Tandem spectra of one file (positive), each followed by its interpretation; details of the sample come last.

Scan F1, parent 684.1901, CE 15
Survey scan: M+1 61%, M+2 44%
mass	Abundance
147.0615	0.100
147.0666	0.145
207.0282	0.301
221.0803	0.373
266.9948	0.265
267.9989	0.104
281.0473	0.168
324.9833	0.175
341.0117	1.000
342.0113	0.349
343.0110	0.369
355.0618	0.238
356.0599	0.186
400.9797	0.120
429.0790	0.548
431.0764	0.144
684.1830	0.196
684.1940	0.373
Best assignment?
Formula candidates: C33H34NO15+, score 0.20. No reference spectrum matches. Retention time: 208 s.

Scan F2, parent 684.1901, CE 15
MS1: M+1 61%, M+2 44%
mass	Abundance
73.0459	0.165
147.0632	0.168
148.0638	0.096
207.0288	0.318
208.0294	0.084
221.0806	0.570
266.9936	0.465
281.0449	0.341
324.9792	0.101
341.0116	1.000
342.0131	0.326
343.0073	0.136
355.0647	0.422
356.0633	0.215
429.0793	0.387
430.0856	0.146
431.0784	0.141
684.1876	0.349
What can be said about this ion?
Likely siloxane background ion. Retention time: 209 s.

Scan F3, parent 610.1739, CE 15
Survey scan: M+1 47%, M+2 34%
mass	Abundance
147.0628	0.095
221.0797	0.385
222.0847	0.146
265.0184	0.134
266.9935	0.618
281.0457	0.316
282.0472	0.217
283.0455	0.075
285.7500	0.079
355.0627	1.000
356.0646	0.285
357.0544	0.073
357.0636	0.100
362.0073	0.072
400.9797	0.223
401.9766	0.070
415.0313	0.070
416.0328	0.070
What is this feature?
Likely siloxane background ion. Retention time: 212 s.

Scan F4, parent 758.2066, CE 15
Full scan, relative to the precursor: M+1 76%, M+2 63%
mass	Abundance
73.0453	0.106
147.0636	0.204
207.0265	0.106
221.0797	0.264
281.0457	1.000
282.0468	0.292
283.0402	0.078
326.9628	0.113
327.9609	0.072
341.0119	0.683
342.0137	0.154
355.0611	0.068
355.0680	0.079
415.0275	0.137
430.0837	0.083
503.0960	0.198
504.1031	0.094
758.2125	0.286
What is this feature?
Formula candidates: C32H40NO20+, score 0.11. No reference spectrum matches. Retention time: 214 s.

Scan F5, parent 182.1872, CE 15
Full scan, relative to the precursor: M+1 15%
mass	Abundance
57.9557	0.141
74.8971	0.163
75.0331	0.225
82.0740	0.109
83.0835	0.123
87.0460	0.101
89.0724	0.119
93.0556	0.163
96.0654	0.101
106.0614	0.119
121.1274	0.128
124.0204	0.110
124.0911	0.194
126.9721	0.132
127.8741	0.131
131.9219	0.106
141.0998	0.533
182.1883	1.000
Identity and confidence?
Small ions: 83.0835 C6H11+. No formula scored well. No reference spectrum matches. Retention time: 216 s.

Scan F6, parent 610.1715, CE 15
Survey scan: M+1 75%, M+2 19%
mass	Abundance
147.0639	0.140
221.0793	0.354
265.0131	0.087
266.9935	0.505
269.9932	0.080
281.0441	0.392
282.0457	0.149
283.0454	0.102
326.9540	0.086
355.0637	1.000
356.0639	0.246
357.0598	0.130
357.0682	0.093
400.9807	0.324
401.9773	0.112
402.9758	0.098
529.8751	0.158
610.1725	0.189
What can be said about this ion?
Likely siloxane background ion. Retention time: 221 s.

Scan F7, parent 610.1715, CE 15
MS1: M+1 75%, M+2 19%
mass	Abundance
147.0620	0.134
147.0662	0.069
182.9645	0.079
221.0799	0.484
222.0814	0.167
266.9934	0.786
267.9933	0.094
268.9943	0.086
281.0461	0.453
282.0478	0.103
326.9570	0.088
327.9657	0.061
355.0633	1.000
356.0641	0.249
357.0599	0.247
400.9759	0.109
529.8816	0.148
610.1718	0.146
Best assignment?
Likely siloxane background ion. Retention time: 222 s.

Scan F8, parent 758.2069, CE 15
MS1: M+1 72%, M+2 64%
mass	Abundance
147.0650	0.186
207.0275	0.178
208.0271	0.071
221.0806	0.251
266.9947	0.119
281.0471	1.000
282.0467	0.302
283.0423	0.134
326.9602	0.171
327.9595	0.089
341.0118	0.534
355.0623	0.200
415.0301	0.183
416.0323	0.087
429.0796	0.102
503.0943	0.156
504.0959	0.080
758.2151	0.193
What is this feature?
Formula candidates: C39H36NO15+, score 0.23. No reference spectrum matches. Retention time: 224 s.

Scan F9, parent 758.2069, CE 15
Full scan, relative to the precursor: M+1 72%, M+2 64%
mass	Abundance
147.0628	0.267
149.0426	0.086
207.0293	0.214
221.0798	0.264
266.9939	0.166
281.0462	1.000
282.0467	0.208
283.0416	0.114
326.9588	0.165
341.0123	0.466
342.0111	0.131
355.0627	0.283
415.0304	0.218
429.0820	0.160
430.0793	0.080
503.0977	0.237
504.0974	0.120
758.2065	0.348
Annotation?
Formula candidates: C39H36NO15+, score 0.14. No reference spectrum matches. Retention time: 225 s.

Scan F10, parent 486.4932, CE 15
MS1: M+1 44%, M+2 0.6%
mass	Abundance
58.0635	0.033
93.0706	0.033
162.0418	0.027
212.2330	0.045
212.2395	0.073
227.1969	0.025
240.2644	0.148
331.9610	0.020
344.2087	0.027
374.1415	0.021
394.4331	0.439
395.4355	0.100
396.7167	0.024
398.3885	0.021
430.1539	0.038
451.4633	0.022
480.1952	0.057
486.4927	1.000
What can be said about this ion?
Small ions: 93.0706 C7H9+, 58.0635 C3H8N+. No formula scored well. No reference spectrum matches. Retention time: 227 s.

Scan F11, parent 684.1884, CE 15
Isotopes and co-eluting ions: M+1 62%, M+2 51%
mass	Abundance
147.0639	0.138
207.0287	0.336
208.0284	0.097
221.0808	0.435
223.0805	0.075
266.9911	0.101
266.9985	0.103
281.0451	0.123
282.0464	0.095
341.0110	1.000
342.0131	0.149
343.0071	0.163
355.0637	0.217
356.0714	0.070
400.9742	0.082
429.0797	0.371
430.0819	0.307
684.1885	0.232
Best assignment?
Formula candidates: C26H39NO18P+, score 0.19. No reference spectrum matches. Retention time: 230 s.

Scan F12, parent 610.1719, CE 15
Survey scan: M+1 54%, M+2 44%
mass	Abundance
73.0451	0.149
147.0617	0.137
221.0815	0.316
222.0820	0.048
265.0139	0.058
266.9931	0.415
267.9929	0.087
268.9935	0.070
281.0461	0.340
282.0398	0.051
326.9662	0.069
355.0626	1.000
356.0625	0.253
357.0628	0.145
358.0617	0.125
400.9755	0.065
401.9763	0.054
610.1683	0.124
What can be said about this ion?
Likely siloxane background ion. Retention time: 232 s.

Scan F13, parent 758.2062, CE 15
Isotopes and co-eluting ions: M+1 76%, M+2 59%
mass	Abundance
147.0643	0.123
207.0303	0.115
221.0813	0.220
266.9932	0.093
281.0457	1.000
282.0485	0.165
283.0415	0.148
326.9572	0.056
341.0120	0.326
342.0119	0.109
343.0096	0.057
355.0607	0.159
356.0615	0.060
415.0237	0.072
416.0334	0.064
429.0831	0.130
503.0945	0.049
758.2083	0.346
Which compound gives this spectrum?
Formula candidates: C39H36NO15+, score 0.12. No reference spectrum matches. Retention time: 235 s.

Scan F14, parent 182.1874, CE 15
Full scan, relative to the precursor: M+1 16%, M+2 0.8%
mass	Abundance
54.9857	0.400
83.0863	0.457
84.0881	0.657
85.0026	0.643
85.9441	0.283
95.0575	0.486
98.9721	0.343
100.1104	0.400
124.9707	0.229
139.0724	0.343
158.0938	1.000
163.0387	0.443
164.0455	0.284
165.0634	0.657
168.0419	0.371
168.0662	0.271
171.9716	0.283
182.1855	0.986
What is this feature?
Small ions: 100.1104 C6H14N+. No formula scored well. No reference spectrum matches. Retention time: 237 s.

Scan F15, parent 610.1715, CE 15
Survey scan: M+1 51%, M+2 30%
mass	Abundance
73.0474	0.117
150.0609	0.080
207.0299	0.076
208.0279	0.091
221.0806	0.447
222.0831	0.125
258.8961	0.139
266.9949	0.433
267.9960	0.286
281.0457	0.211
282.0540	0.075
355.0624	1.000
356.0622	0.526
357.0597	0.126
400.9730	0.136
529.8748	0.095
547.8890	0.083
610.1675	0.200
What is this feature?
Likely siloxane background ion. Retention time: 242 s.

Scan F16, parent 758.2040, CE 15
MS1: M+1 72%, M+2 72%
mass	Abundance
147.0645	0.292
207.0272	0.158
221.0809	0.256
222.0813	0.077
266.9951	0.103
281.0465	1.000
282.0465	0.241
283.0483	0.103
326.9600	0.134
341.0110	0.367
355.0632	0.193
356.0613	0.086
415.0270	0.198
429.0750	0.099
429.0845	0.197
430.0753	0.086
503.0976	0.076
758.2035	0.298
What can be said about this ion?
Formula candidates: C33H41ClNO17+, score 0.10. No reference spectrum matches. Retention time: 244 s.

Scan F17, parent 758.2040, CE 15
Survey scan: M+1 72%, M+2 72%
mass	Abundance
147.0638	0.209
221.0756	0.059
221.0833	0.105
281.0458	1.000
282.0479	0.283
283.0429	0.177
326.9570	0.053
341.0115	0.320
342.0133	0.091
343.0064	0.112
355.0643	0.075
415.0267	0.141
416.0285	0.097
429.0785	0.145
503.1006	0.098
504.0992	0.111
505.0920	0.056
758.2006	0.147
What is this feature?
Formula candidates: C39H36NO15+, score 0.13. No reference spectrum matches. Retention time: 245 s.

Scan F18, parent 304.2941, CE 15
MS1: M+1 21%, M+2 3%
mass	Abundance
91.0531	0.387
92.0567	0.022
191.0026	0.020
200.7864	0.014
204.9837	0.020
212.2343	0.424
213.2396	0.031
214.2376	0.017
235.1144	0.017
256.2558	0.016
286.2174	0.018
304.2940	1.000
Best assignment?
Formula candidates: C16H38N3O2+, score 0.13. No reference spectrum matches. Retention time: 249 s.

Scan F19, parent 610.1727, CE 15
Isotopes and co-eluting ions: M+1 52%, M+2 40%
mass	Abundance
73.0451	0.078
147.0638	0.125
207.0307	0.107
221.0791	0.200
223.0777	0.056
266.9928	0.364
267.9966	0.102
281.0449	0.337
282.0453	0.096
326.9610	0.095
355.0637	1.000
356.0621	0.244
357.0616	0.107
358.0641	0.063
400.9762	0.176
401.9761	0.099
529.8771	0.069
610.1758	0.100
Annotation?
Likely siloxane background ion. Retention time: 252 s.

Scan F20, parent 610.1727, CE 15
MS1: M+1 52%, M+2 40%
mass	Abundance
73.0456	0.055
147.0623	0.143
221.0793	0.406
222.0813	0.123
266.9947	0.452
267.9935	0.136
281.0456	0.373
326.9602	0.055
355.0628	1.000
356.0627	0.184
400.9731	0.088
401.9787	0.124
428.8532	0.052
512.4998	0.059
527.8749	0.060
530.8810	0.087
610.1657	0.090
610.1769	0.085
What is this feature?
Likely siloxane background ion. Retention time: 253 s.

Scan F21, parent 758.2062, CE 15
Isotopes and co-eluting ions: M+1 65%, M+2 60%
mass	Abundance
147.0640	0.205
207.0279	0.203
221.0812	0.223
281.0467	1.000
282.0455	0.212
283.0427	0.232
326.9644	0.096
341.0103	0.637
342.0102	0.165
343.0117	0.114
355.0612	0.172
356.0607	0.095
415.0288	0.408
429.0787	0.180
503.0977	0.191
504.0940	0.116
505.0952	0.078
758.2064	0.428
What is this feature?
Formula candidates: C39H36NO15+, score 0.14; C33H41ClNO17+, score 0.08. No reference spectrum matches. Retention time: 255 s.

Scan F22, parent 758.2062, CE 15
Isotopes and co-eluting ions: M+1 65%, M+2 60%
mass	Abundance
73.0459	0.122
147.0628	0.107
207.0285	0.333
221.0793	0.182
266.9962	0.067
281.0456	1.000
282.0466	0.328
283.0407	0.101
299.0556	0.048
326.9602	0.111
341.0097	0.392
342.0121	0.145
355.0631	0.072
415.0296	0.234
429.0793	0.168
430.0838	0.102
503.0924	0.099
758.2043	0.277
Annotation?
Formula candidates: C39H36NO15+, score 0.26. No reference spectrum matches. Retention time: 256 s.

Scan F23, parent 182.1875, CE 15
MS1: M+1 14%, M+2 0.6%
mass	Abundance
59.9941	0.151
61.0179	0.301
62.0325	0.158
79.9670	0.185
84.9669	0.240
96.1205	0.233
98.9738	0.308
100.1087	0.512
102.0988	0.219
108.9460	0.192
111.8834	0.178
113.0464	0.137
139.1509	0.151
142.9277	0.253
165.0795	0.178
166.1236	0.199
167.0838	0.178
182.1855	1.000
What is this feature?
No formula scored well. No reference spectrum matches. Retention time: 257 s.

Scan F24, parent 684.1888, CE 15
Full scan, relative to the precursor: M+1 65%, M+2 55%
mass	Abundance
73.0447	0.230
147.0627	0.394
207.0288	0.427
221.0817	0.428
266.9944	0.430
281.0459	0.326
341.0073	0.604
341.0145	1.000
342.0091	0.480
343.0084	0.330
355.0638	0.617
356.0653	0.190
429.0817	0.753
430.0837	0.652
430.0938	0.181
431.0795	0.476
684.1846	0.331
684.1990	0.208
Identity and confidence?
Formula candidates: C33H34NO15+, score 0.15. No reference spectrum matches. Retention time: 259 s.

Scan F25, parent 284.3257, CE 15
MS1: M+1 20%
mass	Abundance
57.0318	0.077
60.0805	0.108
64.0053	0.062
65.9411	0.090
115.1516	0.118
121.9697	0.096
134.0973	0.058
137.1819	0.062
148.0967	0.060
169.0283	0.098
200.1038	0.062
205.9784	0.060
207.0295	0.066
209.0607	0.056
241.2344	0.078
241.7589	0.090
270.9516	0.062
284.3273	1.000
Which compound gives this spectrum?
Small ions: 60.0805 C3H10N+, 57.0318 C3H5O+. No formula scored well. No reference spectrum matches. Retention time: 260 s.

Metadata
MS platform: Waters SYNAPT G2-S
